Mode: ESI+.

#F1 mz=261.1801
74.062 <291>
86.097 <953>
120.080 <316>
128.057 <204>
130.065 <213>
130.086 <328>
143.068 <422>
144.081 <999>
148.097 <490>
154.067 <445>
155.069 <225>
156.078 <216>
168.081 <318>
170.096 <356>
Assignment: Ion C12H25N2O4+, likely [M+H]+ of C12H24N2O4; structure open. Observed at 6.3 min.

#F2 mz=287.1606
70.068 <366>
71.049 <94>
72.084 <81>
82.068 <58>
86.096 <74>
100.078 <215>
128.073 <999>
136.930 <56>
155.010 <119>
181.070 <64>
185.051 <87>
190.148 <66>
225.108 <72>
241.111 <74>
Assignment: Tentative composition C13H23N2O5+. This scan alone may not settle the call. Much of the strong signal is not assigned to this ion. Observed at 6.3 min.

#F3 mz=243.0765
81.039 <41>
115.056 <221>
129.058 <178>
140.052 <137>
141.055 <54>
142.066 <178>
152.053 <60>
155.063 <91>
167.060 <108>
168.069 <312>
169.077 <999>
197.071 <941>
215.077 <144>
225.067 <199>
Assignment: Precursor loses H2O to 225.067, CH2O2 to 197.071, C2H2O3 to 169.077. Low-mass fragments fit 142.066 C10H8N+. Ranked ion formulas (unconfirmed): C13H11N2O3+ (59% of fragment height). Top candidate: [M+H]+ of C13H10N2O3. Observed at 6.3 min.

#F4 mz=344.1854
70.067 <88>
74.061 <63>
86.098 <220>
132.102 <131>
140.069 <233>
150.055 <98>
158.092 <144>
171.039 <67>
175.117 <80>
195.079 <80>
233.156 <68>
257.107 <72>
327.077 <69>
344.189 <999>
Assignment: Tentative composition C20H26NO4+. Observed at 6.3 min.

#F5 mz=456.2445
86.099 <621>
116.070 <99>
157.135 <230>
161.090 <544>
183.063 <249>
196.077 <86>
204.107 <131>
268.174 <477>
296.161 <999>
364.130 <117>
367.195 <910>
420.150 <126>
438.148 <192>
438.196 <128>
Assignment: Low-mass fragments fit 157.135 C8H17N2O+, 116.070 C5H10NO2+. Observed at 6.3 min.

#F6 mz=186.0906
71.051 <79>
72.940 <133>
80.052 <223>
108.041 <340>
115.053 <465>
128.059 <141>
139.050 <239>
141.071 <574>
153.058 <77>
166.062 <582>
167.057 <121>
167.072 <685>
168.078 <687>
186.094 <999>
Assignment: Precursor loses CH3NO to 141.071. Low-mass fragments fit 141.071 C11H9+. Observed at 6.3 min.

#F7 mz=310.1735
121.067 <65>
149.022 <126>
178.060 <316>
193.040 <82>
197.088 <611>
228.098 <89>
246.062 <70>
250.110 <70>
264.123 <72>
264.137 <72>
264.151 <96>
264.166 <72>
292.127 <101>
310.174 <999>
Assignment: The ion is C13H25N3NaO4+. This ion alone may not settle the call. Observed at 6.3 min.

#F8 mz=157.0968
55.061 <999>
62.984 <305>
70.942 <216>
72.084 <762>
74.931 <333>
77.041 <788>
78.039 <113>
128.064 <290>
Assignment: Tentative composition C7H13N2O2+. Possibly formed in the source. Much of the strong signal is not assigned to this ion. Observed at 6.3 min.

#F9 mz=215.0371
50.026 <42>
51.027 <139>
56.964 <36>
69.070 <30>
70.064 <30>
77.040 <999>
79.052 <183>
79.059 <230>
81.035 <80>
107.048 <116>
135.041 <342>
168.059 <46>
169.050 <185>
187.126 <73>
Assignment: Tentative composition C9H11O4S+. The call may need more than this one scan. Observed at 6.3 min.

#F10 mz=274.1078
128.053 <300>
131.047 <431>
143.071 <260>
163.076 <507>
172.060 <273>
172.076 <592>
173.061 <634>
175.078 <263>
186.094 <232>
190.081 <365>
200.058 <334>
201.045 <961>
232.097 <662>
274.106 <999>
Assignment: Ion C15H16NO4+, likely [M+H]+ of C15H15NO4; structure open. Observed at 6.3 min.

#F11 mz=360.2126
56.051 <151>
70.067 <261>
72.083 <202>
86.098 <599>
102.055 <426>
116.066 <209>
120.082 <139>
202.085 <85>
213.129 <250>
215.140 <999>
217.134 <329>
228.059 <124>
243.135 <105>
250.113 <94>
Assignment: Tentative composition C16H30N3O6+. Estimated probability 0.57. Observed at 6.3 min.
Possible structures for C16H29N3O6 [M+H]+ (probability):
  0.15 Leu-Glu-Val, CC(C)CC(N)C(=O)NC(CCC(=O)O)C(=O)NC(C(=O)O)C(C)C
  0.11 Glu-Ile-Val, CCC(C)C(NC(=O)C(N)CCC(=O)O)C(=O)NC(C(=O)O)C(C)C
  0.08 Ile-Glu-Val, CCC(C)C(N)C(=O)NC(CCC(=O)O)C(=O)NC(C(=O)O)C(C)C
  0.06 Glu-Leu-Val, CC(C)CC(NC(=O)C(N)CCC(=O)O)C(=O)NC(C(=O)O)C(C)C
  0.60 something else

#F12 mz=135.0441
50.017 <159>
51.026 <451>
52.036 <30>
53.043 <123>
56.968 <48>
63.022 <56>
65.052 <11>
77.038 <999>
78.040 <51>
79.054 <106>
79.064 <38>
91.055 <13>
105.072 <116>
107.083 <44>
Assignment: Ion C8H7O2+, likely [M+H]+ of C8H6O2; structure open. Estimated probability 0.78. Observed at 6.3 min.

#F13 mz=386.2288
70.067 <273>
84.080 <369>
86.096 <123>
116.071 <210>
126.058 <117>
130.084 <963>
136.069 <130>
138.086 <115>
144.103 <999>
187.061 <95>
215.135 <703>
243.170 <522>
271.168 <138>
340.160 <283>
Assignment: Tentative composition C18H32N3O6+. This scan alone may not settle the call. Observed at 6.4 min.

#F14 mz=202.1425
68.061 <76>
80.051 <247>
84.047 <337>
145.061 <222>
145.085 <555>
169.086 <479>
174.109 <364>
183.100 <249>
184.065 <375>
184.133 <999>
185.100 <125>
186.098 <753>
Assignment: Precursor loses H2O to 184.133. Observed at 6.4 min.

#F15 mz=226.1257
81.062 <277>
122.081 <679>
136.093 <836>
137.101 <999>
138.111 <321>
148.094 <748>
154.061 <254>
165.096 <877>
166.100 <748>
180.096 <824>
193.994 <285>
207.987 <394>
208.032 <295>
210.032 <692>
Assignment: Tentative composition C11H17N2O3+. The selected precursor is its M+1 isotope peak. Observed at 6.4 min.

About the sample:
Source given for the study: vinegar
Acquired on: Agilent 5977B,  TripleTOF5600
Material: commercial vinegar
Data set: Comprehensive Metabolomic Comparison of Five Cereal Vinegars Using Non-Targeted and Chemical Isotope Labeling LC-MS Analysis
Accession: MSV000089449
